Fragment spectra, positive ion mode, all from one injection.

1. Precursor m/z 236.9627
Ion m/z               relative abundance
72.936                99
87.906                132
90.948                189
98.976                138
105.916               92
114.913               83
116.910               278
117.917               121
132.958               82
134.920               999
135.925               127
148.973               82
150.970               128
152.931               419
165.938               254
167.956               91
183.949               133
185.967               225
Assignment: Reads as inorganic or metal-containing ion. (p = 0.80). Observed at 9.8 min.

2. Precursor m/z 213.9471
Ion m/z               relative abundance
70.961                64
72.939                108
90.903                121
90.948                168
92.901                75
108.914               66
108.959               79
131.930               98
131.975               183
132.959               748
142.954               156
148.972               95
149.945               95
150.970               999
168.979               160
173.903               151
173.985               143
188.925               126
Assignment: Reads as inorganic or metal-containing ion. (p = 0.80). Observed at 9.6 min.

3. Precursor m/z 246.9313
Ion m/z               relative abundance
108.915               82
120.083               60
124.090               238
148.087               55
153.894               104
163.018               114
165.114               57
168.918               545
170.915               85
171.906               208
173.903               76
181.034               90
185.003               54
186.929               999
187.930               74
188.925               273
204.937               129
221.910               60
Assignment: Reads as inorganic or metal-containing ion. (p = 0.80). Observed at 9.8 min.

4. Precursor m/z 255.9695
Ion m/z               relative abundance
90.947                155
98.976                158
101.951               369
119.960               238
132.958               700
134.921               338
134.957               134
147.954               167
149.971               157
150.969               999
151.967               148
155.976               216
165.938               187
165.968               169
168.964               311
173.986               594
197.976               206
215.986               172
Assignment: Reads as inorganic or metal-containing ion. (p = 0.80). Observed at 9.7 min.

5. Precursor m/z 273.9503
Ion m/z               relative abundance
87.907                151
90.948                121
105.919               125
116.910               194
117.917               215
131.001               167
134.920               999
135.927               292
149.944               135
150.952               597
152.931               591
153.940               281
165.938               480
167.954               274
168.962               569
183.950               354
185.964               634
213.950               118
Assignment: Reads as inorganic or metal-containing ion. (p = 0.80). Observed at 9.7 min.

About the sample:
Instrument: impact HD
Run type: standard
Study: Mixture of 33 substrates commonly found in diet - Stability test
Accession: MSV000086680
